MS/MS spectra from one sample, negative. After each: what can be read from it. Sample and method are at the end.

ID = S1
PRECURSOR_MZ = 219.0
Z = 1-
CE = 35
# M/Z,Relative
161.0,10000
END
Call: Best ion formula, uncertain: C8H5Cl2O3-. It comes off at 2591 s.

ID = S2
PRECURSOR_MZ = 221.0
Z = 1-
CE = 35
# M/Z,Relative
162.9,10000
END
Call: The ion is C8H5Cl2O3-. The selected precursor is its M+2 isotope peak. It comes off at 2591 s.

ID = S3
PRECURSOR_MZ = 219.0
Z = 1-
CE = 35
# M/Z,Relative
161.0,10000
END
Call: The ion is C8H5Cl2O3-. It comes off at 2592 s.

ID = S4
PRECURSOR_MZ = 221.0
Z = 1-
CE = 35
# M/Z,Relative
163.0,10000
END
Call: The ion is C8H5Cl2O3-. The selected precursor is its M+2 isotope peak. It comes off at 2593 s.

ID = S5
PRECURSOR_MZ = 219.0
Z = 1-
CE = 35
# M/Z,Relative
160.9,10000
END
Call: The ion is C8H5Cl2O3-. This scan alone may not settle the call. It comes off at 2594 s.

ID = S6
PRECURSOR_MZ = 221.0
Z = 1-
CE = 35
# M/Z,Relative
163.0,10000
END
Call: The ion is C8H5Cl2O3-. The selected precursor is its M+2 isotope peak. It comes off at 2595 s.

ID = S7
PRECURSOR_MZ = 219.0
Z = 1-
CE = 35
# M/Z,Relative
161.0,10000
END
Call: Best ion formula, uncertain: C8H5Cl2O3-. It comes off at 2596 s.

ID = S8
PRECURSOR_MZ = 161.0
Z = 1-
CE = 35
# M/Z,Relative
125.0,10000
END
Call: The ion is C6H3Cl2O-. This scan alone may not settle the call. It comes off at 2596 s.

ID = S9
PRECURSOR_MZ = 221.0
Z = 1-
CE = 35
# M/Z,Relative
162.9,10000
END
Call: The ion is C8H5Cl2O3-. The selected precursor is its M+2 isotope peak. It comes off at 2596 s.

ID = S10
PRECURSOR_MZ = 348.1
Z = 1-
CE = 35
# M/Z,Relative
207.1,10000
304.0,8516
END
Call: Best ion formula, uncertain: C16H18N3O4S-. This scan alone may not settle the call. It comes off at 2597 s.

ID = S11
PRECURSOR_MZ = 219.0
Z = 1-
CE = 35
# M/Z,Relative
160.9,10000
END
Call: Tentatively 2,4-Dichlorophenoxyacetic acid, O=C(O)COc1ccc(Cl)cc1Cl (C8H6Cl2O3, [M-H]-). It comes off at 2598 s.

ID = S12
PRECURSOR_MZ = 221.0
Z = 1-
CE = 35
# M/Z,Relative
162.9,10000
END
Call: The ion is C8H5Cl2O3-. The selected precursor is its M+2 isotope peak. It comes off at 2598 s.

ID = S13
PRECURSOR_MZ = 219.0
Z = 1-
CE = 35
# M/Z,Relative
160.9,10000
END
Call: The ion is C8H5Cl2O3-. This scan alone may not settle the call. It comes off at 2599 s.

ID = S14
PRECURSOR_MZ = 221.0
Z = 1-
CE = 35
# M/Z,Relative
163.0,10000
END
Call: The ion is C8H5Cl2O3-. The selected precursor is its M+2 isotope peak. It comes off at 2600 s.

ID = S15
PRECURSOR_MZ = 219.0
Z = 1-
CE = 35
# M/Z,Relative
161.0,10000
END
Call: Tentatively 2,4-Dichlorophenoxyacetic acid, O=C(O)COc1ccc(Cl)cc1Cl (C8H6Cl2O3, [M-H]-). It comes off at 2601 s.

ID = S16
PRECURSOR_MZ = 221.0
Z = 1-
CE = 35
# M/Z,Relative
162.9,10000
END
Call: The ion is C8H5Cl2O3-. The selected precursor is its M+2 isotope peak. It comes off at 2602 s.

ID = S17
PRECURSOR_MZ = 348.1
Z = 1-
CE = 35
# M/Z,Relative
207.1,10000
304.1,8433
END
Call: [M-H]- of C16H19N3O4S; a weak lead is Ampicillin, CC1(C)SC2C(NC(=O)C(N)c3ccccc3)C(=O)N2C1C(=O)O or something close to it. This scan alone may not settle the call. It comes off at 2603 s.
Possible structures for C16H19N3O4S [M-H]- (probability): Ampicillin, CC1(C)SC2C(NC(=O)C(N)c3ccccc3)C(=O)N2C1C(=O)O 0.56; CC1(C)SC2CN(NC(=O)Cc3ccccc3)C(=O)N2C1C(=O)O 0.06; Penicillin T, CC1(C)SC2C(NC(=O)Cc3ccc(N)cc3)C(=O)N2C1C(=O)O 0.06; cephradine, CC1=C(C(=O)O)N2C(=O)C(NC(=O)C(N)C3=CCC=CC3)C2SC1 0.04; other 0.28

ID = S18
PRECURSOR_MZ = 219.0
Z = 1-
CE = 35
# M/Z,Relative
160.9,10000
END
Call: The ion is C8H5Cl2O3-. This scan alone may not settle the call. It comes off at 2603 s.

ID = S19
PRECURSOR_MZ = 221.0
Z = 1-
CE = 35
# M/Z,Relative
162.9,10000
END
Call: Best ion formula, uncertain: C8H5Cl2O3-. The selected precursor is its M+2 isotope peak. It comes off at 2604 s.

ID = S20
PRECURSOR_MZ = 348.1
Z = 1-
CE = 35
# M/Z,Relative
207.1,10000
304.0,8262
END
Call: [M-H]- of C16H19N3O4S; a weak lead is Ampicillin, CC1(C)SC2C(NC(=O)C(N)c3ccccc3)C(=O)N2C1C(=O)O or something close to it. This scan alone may not settle the call. It comes off at 2604 s.
Possible structures for C16H19N3O4S [M-H]- (probability): Ampicillin, CC1(C)SC2C(NC(=O)C(N)c3ccccc3)C(=O)N2C1C(=O)O 0.56; CC1(C)SC2CN(NC(=O)Cc3ccccc3)C(=O)N2C1C(=O)O 0.06; Penicillin T, CC1(C)SC2C(NC(=O)Cc3ccc(N)cc3)C(=O)N2C1C(=O)O 0.06; cephradine, CC1=C(C(=O)O)N2C(=O)C(NC(=O)C(N)C3=CCC=CC3)C2SC1 0.04; other 0.28

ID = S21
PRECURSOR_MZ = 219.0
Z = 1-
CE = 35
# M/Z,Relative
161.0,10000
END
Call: Tentatively 2,4-Dichlorophenoxyacetic acid, O=C(O)COc1ccc(Cl)cc1Cl (C8H6Cl2O3, [M-H]-). Class: Benzene and substituted derivatives. It comes off at 2605 s.
Possible structures for C8H6Cl2O3 [M-H]- (probability): 2,4-Dichlorophenoxyacetic acid, O=C(O)COc1ccc(Cl)cc1Cl 0.56; other 0.44

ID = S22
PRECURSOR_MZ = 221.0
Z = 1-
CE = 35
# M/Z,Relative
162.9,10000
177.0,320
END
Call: The ion is C8H5Cl2O3-. The selected precursor is its M+2 isotope peak. It comes off at 2605 s.

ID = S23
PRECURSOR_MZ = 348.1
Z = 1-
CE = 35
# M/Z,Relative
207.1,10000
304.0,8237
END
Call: [M-H]- of C16H19N3O4S; a weak lead is Ampicillin, CC1(C)SC2C(NC(=O)C(N)c3ccccc3)C(=O)N2C1C(=O)O or something close to it. This scan alone may not settle the call. It comes off at 2606 s.
Possible structures for C16H19N3O4S [M-H]- (probability): Ampicillin, CC1(C)SC2C(NC(=O)C(N)c3ccccc3)C(=O)N2C1C(=O)O 0.56; CC1(C)SC2CN(NC(=O)Cc3ccccc3)C(=O)N2C1C(=O)O 0.06; Penicillin T, CC1(C)SC2C(NC(=O)Cc3ccc(N)cc3)C(=O)N2C1C(=O)O 0.06; cephradine, CC1=C(C(=O)O)N2C(=O)C(NC(=O)C(N)C3=CCC=CC3)C2SC1 0.04; other 0.28

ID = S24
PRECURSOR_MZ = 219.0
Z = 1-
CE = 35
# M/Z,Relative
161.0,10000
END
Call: Best ion formula, uncertain: C8H5Cl2O3-. It comes off at 2607 s.

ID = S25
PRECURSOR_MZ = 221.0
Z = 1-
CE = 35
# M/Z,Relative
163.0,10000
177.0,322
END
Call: [M-H]- of C8H6Cl2O3; a weak lead is 2,4-Dichlorophenoxyacetic acid, O=C(O)COc1ccc(Cl)cc1Cl or something close to it. The selected precursor is its M+2 isotope peak. It comes off at 2607 s.

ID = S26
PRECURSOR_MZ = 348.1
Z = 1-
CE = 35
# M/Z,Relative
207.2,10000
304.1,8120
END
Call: Best ion formula, uncertain: C16H18N3O4S-. This scan alone may not settle the call. It comes off at 2608 s.

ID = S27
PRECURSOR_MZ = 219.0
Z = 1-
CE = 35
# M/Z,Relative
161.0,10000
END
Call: [M-H]- of C8H6Cl2O3; a weak lead is 2,4-Dichlorophenoxyacetic acid, O=C(O)COc1ccc(Cl)cc1Cl or something close to it. Class: Benzene and substituted derivatives. It comes off at 2608 s.
Possible structures for C8H6Cl2O3 [M-H]- (probability): 2,4-Dichlorophenoxyacetic acid, O=C(O)COc1ccc(Cl)cc1Cl 0.47; 3,4-dichlorophenoxyacetic acid, O=C(O)COc1ccc(Cl)c(Cl)c1 0.04; other 0.49

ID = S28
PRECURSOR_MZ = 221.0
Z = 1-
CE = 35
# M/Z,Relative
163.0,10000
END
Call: The ion is C8H5Cl2O3-. The selected precursor is its M+2 isotope peak. It comes off at 2609 s.

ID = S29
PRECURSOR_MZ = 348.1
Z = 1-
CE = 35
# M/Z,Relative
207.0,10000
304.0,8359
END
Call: [M-H]- of C16H19N3O4S; a weak lead is Ampicillin, CC1(C)SC2C(NC(=O)C(N)c3ccccc3)C(=O)N2C1C(=O)O or something close to it. This scan alone may not settle the call. It comes off at 2610 s.
Possible structures for C16H19N3O4S [M-H]- (probability): Ampicillin, CC1(C)SC2C(NC(=O)C(N)c3ccccc3)C(=O)N2C1C(=O)O 0.56; CC1(C)SC2CN(NC(=O)Cc3ccccc3)C(=O)N2C1C(=O)O 0.06; Penicillin T, CC1(C)SC2C(NC(=O)Cc3ccc(N)cc3)C(=O)N2C1C(=O)O 0.06; cephradine, CC1=C(C(=O)O)N2C(=O)C(NC(=O)C(N)C3=CCC=CC3)C2SC1 0.04; other 0.28

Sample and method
Listed for the study as a whole: Jatropha curcas, blank sample
Mass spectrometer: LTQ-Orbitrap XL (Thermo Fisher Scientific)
This injection: organism: Jatropha curcas; dev stage: stage 1 (female flower-buds); isolate: KDRI2022_SE15_JC0001; tissue: fruit
Title: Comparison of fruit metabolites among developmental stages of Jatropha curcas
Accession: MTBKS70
